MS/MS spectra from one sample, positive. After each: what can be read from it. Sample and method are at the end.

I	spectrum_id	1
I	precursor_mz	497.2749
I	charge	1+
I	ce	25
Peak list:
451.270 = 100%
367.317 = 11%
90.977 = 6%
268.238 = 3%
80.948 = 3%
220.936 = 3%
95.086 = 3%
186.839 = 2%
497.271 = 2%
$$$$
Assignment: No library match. Candidate ion formulas, none certain: C27H37N4O5+ (55% of fragment height). Mass differences fit CH2O2 to 451.270. Elutes at 6.0 min.

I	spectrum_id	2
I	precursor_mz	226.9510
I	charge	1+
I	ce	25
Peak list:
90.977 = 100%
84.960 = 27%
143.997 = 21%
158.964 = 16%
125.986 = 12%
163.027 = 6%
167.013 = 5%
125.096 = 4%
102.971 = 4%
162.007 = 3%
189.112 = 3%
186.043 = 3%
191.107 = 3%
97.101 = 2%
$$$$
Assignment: Likely inorganic or metal-containing ion. Confidence 0.80. The spectrum may be mixed. Elutes at 6.0 min.

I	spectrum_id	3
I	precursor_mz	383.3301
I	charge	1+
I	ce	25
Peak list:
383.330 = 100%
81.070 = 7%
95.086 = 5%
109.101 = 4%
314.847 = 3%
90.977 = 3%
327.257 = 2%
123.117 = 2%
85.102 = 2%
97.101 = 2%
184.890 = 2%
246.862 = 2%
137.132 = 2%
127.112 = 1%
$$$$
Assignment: Best ion formula, uncertain: C27H43O+. This spectrum alone may not be enough to confirm it. Confidence 0.72. Elutes at 6.0 min.
Ranked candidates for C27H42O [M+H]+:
  3,5-cholestadien-7-one, CC(C)CCCC(C)C1CCC2C3C(=O)C=C4C=CCCC4(C)C3CCC12C (23%)
  CC(C)CCCC(C)C1CCC2C3=CC=C4CC(=O)CCC4(C)C3CCC21C (6%)
  CC(C)CCCC(C)C1CCC2C3C(C=O)=C4C=CCCC4(C)C3CCC12C (5%)
  CC1=C(C#CC2=CCCC3(C)C2CCC3C(C)CCCC(C)C)CC(O)CC1 (4%)
  none of these (62%)
Peak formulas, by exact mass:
  383.330 C27H43O+ precursor
  137.132 C10H17+
  127.112 C8H15O+
  123.117 C9H15+
  109.101 C8H13+
  97.101 C7H13+
  95.086 C7H11+
  85.102 C6H13+
  81.070 C6H9+

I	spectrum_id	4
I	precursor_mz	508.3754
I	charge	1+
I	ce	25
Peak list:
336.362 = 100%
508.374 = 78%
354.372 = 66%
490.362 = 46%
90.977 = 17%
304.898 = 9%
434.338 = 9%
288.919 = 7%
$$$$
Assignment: Best ion formula, uncertain: C26H55NO6P+. Confidence 0.66. Elutes at 6.0 min.
Peak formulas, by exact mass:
  508.374 C26H55NO6P+ precursor
  354.372 C23H48NO+ loss of C3H7O5P
  336.362 C23H46N+ loss of C3H9O6P

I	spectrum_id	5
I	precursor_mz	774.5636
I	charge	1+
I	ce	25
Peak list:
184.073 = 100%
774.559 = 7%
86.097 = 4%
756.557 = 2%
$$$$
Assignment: Probably PC 34:2;O, C42H80NO9P, as [M+H]+. Confidence 0.86. Elutes at 6.0 min.
Peak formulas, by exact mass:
  774.559 C42H81NO9P+ precursor
  184.073 C5H15NO4P+
  86.097 C5H12N+

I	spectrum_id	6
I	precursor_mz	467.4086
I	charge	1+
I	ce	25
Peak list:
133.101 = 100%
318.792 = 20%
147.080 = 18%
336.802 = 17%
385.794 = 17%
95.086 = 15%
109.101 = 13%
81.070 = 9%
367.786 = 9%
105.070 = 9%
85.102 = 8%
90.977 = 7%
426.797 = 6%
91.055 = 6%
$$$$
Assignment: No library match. Candidate ion formulas, none certain: C29H55O4+ (62% of fragment height). If right, neutral C29H54O4, [M+H]+. If C29H55O4+: fragment formulas: 147.080 C10H11O+, 133.101 C10H13+, 109.101 C8H13+, 105.070 C8H9+, 95.086 C7H11+, 91.055 C7H7+, 85.102 C6H13+, 81.070 C6H9+. The spectrum may be mixed. Elutes at 6.0 min.

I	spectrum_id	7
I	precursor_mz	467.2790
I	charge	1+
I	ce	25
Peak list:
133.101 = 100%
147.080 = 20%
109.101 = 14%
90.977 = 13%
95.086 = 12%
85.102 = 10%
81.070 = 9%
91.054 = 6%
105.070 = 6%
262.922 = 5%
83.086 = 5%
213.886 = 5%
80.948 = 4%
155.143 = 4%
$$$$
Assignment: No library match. Candidate ion formulas, none certain: C29H39O5+ (79% of fragment height). If C29H39O5+: fragment formulas: 147.080 C10H11O+, 133.101 C10H13+, 109.101 C8H13+, 105.070 C8H9+, 95.086 C7H11+, 91.054 C7H7+, 85.102 C6H13+, 83.086 C6H11+, 81.070 C6H9+. Elutes at 6.1 min.

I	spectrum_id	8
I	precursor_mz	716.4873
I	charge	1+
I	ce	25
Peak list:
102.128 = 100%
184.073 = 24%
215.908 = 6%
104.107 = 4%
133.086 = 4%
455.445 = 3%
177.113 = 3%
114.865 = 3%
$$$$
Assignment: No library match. Candidate ion formulas, none certain: C45H66NO6+ (85% of fragment height). By mass alone: 102.128 C6H16N+. Elutes at 6.1 min.

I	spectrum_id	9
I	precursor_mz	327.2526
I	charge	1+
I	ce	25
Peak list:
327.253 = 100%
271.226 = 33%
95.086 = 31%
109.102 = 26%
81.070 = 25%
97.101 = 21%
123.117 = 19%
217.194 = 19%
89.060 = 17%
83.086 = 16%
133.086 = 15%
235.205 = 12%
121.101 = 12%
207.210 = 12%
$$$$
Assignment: The ion is C19H35O4+. Confidence 0.99. Elutes at 6.1 min.
Peak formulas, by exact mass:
  327.253 C19H35O4+ precursor
  235.205 C16H27O+ loss of C3H8O3
  217.194 C16H25+ loss of C3H10O4
  123.117 C9H15+
  121.101 C9H13+
  109.102 C8H13+
  97.101 C7H13+
  95.086 C7H11+
  83.086 C6H11+
  81.070 C6H9+

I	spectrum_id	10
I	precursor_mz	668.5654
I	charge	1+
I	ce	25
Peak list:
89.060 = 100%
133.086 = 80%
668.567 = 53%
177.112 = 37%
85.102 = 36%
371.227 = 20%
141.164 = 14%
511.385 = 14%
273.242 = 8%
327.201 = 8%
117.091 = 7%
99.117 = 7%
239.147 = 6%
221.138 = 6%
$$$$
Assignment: Ion C36H78NO9+, likely [M+NH4]+ of C36H74O9; structure open. Likely class: Organooxygen compounds. Confidence 0.86. Elutes at 6.1 min.
Ranked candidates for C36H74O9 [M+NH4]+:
  CCCCCCCCCCOCCOCCOCCOCCOCCOCCOCCOCCOCCCCCCCCCC (26%)
  CCCCCCCCCCCCCCCCCCCCOCCOCCOCCOCCOCCOCCOCCOCCO (in silico) (7%)
  none of these (67%)
Peak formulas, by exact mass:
  668.567 C36H78NO9+ precursor
  511.385 C26H55O9+ loss of C10H23N
  371.227 C16H35O9+
  273.242 C16H33O3+
  141.164 C10H21+
  117.091 C6H13O2+
  99.117 C7H15+
  85.102 C6H13+

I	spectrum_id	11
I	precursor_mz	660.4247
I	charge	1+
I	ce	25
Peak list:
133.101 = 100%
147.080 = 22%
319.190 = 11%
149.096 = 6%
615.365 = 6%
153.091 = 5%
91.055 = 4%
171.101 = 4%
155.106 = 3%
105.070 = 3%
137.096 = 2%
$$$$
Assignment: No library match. Candidate ion formulas, none certain: C41H58NO6+ (92% of fragment height). If C41H58NO6+: peaks explained: 319.190 C19H27O4+, 153.091 C9H13O2+, 149.096 C10H13O+, 147.080 C10H11O+, 133.101 C10H13+, 91.055 C7H7+. Elutes at 6.1 min.

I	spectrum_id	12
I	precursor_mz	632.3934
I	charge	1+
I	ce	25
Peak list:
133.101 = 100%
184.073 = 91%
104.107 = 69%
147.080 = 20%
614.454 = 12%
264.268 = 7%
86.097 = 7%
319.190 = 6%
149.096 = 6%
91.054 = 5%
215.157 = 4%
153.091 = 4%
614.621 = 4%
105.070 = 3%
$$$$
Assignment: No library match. Candidate ion formulas, none certain: C39H54NO6+ (76% of fragment height). If C39H54NO6+: peaks explained: 319.190 C19H27O4+, 264.268 C18H34N+, 153.091 C9H13O2+, 149.096 C10H13O+, 147.080 C10H11O+, 133.101 C10H13+, 91.054 C7H7+. Elutes at 6.1 min.

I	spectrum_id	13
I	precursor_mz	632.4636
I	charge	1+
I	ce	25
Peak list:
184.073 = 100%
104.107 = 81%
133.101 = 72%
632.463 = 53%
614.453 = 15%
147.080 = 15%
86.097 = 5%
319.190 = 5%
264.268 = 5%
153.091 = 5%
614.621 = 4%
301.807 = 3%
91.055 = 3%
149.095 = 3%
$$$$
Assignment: A weak lead: LPC 26:2, C34H66NO7P, [M+H]+. Confidence 0.61. The spectrum may be mixed. Elutes at 6.1 min.
Peak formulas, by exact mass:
  632.463 C34H67NO7P+ precursor
  614.453 C34H65NO6P+ loss of H2O
  319.190 C19H27O4+
  264.268 C18H34N+
  184.073 C5H15NO4P+
  153.091 C9H13O2+
  147.080 C10H11O+
  133.101 C10H13+
  104.107 C5H14NO+
  86.097 C5H12N+

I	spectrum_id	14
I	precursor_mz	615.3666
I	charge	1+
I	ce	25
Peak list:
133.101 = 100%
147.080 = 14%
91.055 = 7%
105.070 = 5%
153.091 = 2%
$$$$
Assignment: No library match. Candidate ion formulas, none certain: C39H51O6+ (100% of fragment height). If right, neutral C39H50O6, [M+H]+. If C39H51O6+: fragments: 147.080 C10H11O+, 133.101 C10H13+, 105.070 C8H9+, 91.055 C7H7+. Elutes at 6.1 min.

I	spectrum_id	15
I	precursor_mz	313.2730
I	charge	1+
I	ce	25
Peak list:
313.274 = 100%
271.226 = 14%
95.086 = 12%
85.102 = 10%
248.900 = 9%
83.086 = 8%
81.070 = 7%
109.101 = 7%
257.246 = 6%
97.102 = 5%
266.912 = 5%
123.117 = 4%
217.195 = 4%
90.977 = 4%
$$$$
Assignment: The ion is C19H37O3+. Confidence 1.00. The spectrum may be mixed. Elutes at 6.1 min.
Peak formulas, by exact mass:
  313.274 C19H37O3+ precursor
  217.195 C16H25+ loss of C3H12O3
  123.117 C9H15+ loss of C10H22O3
  109.101 C8H13+
  97.102 C7H13+
  95.086 C7H11+
  85.102 C6H13+
  83.086 C6H11+
  81.070 C6H9+

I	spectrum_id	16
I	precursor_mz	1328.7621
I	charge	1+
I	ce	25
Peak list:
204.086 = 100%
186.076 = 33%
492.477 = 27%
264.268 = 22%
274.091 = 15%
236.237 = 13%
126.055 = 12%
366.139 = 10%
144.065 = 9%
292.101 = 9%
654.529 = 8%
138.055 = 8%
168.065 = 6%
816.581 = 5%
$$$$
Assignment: Ion C63H114N3O26+, likely [M+H]+ of C63H113N3O26; structure open. Likely class: Sphingolipids. Confidence 0.95. Elutes at 6.2 min.
Ranked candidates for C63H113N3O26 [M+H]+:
  GM2 d18:1/14:0, CCCCCCCCCCCCCC=CC(O)C(COC1OC(CO)C(OC2OC(CO)C(OC3OC(CO)C(O)C(O)C3NC(C)=O)C(OC3(C(=O)O)CC(O)C(NC(C)=O)C(C(O)C(O)CO)O3)C2O)C(O)C1O)NC(=O)CCCCCCCCCCCCC (12%)
  CCCCCCCCCCCC=CC(O)C(COC1OC(CO)C(OC2OC(CO)C(OC3OC(CO)C(O)C(O)C3NC(C)=O)C(OC3(C(=O)O)CC(O)C(NC(C)=O)C(C(O)C(O)CO)O3)C2O)C(O)C1O)NC(=O)CCCCCCCCCCCCCCC (in silico) (7%)
  none of these (81%)
Peak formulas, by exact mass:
  816.581 C39H82N3O14+
  492.477 C32H62NO2+
  366.139 C14H24NO10+
  264.268 C18H34N+
  236.237 C16H30N+
  204.086 C8H14NO5+
  186.076 C8H12NO4+
  168.065 C8H10NO3+
  144.065 C6H10NO3+
  138.055 C7H8NO2+
  126.055 C6H8NO2+

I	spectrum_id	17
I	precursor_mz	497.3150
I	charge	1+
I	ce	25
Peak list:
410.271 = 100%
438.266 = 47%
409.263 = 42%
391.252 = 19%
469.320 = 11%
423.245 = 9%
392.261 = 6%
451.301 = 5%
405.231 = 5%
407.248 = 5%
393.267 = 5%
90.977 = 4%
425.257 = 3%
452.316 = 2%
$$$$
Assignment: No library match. Candidate ion formulas, none certain: C33H41N2O2+ (71% of fragment height); C25H45N4O4S+ (82% of fragment height). If right, neutral C33H40N2O2, [M+H]+. If C33H41N2O2+: fragments: 469.320 C32H41N2O+, 409.263 C29H33N2+, 407.248 C29H31N2+. Elutes at 6.2 min.

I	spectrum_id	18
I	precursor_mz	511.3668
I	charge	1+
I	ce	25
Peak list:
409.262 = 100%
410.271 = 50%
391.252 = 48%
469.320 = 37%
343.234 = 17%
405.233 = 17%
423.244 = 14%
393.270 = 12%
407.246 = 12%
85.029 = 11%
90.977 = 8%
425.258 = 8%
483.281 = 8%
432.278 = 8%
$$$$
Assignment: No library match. Candidate ion formulas, none certain: C26H57O5P2+ (47% of fragment height). By mass alone: 85.029 C4H5O2+. Elutes at 6.2 min.

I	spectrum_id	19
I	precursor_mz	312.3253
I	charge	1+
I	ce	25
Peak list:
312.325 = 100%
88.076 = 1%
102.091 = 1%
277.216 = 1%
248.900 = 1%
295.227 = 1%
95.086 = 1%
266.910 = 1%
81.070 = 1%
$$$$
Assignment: Best ion formula, uncertain: C20H42NO+. A better scan would help confirm this. Confidence 0.88. Elutes at 6.2 min.
Ranked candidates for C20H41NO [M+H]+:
  4-hexadecylmorpholine, CCCCCCCCCCCCCCCCN1CCOCC1 (29%)
  Icosanamide, CCCCCCCCCCCCCCCCCCCC(N)=O (12%)
  none of these (59%)
Peak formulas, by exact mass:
  312.325 C20H42NO+ precursor
  102.091 C5H12NO+
  95.086 C7H11+
  88.076 C4H10NO+
  81.070 C6H9+

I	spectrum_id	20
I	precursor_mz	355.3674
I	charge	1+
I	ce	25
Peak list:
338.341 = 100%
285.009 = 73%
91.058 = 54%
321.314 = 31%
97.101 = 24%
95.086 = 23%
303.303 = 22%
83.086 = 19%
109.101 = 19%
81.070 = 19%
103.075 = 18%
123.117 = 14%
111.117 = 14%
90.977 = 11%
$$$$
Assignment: Best ion formula, uncertain: C22H47N2O+. Confidence 0.50. Elutes at 6.2 min.
Peak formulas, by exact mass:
  338.341 C22H44NO+ loss of NH3
  123.117 C9H15+
  111.117 C8H15+
  109.101 C8H13+
  97.101 C7H13+
  95.086 C7H11+
  83.086 C6H11+
  81.070 C6H9+

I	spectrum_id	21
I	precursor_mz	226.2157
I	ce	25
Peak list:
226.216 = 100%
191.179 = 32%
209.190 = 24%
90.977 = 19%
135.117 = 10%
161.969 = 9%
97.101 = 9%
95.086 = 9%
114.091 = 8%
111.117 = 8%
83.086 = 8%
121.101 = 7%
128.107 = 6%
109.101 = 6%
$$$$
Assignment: Best ion formula, uncertain: C14H28NO+. Confidence 0.88. Elutes at 6.2 min.
Peak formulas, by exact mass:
  226.216 C14H28NO+ precursor
  209.190 C14H25O+ loss of NH3
  191.179 C14H23+ loss of H2O + NH3
  128.107 C7H14NO+ loss of C7H14
  121.101 C9H13+ loss of C5H15NO
  114.091 C6H12NO+ loss of C8H16
  111.117 C8H15+ loss of C6H13NO
  109.101 C8H13+ loss of C6H15NO
  97.101 C7H13+ loss of C7H15NO
  95.086 C7H11+ loss of C7H17NO
  83.086 C6H11+ loss of C8H17NO

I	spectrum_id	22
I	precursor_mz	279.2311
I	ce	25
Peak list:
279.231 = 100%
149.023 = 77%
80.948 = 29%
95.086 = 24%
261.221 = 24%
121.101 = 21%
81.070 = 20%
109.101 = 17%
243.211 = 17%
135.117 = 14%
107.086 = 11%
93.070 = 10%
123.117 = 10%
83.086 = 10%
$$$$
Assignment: The ion is C18H31O2+. Likely class: Fatty Acyls. Confidence 1.00. Elutes at 6.2 min.
Peak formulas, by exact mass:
  279.231 C18H31O2+ precursor
  261.221 C18H29O+ loss of H2O
  243.211 C18H27+ loss of 2 H2O
  135.117 C10H15+ loss of C8H16O2
  123.117 C9H15+ loss of C9H16O2
  121.101 C9H13+ loss of C9H18O2
  109.101 C8H13+ loss of C10H18O2
  107.086 C8H11+ loss of C10H20O2
  95.086 C7H11+ loss of C11H20O2
  93.070 C7H9+ loss of C11H22O2
  83.086 C6H11+ loss of C12H20O2
  81.070 C6H9+ loss of C12H22O2

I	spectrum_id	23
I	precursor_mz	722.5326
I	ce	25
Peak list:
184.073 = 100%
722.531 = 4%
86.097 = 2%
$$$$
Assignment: A weak lead: PC 30:0;O, C38H76NO9P, [M+H]+. Confidence 0.74. Elutes at 6.2 min.
Peak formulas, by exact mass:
  722.531 C38H77NO9P+ precursor
  184.073 C5H15NO4P+

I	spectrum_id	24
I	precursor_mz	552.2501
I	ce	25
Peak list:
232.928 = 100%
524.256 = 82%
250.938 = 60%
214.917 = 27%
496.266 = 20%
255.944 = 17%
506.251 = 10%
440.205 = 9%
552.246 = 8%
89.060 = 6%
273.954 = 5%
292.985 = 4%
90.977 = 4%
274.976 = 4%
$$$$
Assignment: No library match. Formula: undetermined. Mass differences fit CO to 524.256. By mass alone: 89.060 C4H9O2+. Elutes at 6.2 min.

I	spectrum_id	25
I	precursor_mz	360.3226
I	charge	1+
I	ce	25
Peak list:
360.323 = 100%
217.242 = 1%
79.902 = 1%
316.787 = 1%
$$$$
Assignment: The ion is C22H43NNaO+. Another ion of the same compound would help confirm this. Elutes at 6.3 min.

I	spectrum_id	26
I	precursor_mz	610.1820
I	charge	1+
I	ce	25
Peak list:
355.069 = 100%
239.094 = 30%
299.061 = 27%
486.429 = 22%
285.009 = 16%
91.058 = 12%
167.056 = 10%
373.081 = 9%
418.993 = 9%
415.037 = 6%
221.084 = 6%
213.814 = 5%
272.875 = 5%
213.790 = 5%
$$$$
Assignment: Likely siloxane background ion. Confidence 0.95. Elutes at 6.3 min.

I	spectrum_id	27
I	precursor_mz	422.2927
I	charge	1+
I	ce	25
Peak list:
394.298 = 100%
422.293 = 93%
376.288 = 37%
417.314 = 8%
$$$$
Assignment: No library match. Candidate ion formulas, none certain: C21H44NO5S+ (75% of fragment height). If right, neutral C21H43NO5S, [M+H]+. If C21H44NO5S+: fragments: 394.298 C20H44NO4S+, 376.288 C20H42NO3S+. Mass differences fit CO to 394.298, CH2O2 to 376.288. Elutes at 6.3 min.

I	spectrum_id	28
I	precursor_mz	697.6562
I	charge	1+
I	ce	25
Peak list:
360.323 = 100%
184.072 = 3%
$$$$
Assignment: The ion is C44H86N2NaO2+. Another ion of the same compound would help confirm this. Elutes at 6.3 min.

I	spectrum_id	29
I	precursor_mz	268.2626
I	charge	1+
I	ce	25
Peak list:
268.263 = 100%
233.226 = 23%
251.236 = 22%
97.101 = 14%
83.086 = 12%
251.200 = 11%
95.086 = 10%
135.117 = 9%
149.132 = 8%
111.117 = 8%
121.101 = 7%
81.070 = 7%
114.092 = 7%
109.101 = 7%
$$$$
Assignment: A weak lead: FA 17:1 amide, C17H33NO, [M+H]+. Confidence 0.56. Elutes at 6.3 min.
Peak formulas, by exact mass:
  268.263 C17H34NO+ precursor
  251.236 C17H31O+ loss of NH3
  233.226 C17H29+ loss of H2O + NH3
  135.117 C10H15+ loss of C7H19NO
  121.101 C9H13+ loss of C8H21NO
  114.092 C6H12NO+ loss of C11H22
  111.117 C8H15+ loss of C9H19NO
  109.101 C8H13+ loss of C9H21NO
  97.101 C7H13+ loss of C10H21NO
  95.086 C7H11+ loss of C10H23NO
  83.086 C6H11+ loss of C11H23NO
  81.070 C6H9+ loss of C11H25NO

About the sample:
Organism or sample type: Homo sapiens
Instrument: ABI Sciex 6600 TripleTOF
Genotype: circLARP2 knockout
Strain: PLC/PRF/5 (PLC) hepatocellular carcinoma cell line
Material: Cultured cells
Run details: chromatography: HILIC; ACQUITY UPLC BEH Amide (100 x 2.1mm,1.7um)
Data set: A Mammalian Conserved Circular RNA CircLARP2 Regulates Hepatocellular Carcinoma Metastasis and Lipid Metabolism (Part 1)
